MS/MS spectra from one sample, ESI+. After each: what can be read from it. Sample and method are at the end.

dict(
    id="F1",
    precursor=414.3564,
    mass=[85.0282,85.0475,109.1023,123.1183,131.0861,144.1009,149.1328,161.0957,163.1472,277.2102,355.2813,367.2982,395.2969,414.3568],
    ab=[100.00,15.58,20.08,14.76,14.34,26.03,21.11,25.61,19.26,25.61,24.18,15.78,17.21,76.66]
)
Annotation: The ion is C24H48NO4+. A better scan would help confirm this. Estimated probability 0.92. RT 5.0 min.
Annotated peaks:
  85.0282 C4H5O2+
  131.0861 C10H11+
  144.1009 C7H14NO2+
  149.1328 C11H17+
  161.0957 C11H13O+
  163.1472 C12H19+
  414.3568 C24H48NO4+ (precursor)

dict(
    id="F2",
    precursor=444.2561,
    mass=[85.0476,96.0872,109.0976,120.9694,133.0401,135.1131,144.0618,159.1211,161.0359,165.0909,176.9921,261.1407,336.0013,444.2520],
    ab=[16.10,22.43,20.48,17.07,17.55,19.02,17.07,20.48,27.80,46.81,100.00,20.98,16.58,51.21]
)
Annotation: Ion formula probably C21H41NaO6P+. The selected precursor is its M+1 isotope peak. RT 5.0 min.

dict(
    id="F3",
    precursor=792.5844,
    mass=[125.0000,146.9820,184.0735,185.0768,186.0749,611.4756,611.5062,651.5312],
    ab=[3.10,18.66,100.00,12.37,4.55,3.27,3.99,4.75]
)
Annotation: Ion C46H83NO7P+, likely [M+H-H2O]+ of C46H84NO8P; structure open. Likely class: Glycerophospholipids. Estimated probability 0.83. RT 7.0 min.
Annotated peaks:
  184.0735 C5H15NO4P+

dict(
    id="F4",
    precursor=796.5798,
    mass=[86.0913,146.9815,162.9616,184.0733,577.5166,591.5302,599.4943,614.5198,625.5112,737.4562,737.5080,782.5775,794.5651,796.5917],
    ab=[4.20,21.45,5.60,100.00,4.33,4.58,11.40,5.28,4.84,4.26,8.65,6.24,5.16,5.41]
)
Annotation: Ion formula probably C45H83NO8P+. RT 8.0 min.
Annotated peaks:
  184.0733 C5H15NO4P+
  577.5166 C37H69O4+
  737.5080 C42H74O8P+ (C3H9N lost)
  796.5917 C45H83NO8P+ (precursor)

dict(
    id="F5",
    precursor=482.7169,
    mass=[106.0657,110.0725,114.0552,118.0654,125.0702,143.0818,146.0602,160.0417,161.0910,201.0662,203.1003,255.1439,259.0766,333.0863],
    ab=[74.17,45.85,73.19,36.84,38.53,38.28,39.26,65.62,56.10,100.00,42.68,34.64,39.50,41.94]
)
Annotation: By mass alone: 143.0818 C6H11N2O2+, 118.0654 C8H8N+, 114.0552 C5H8NO2+, 106.0657 C7H8N+. Formula: undetermined. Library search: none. RT 1.8 min.

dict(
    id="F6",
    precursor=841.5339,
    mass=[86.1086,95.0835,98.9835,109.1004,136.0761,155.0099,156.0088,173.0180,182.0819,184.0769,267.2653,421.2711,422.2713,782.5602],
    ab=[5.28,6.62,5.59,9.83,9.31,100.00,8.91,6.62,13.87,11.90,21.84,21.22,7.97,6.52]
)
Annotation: By mass alone: 136.0761 C8H10NO+, 109.1004 C8H13+. Formula: undetermined. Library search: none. RT 5.0 min.

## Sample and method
Sample origin: Mus musculus
Mass spectrometer: impact
Run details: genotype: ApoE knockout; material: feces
Dataset: ApoE-Knockout Mice Hypoxia Antibiotics
Tags: Fecal, Mouse, Hypoxia
Accession: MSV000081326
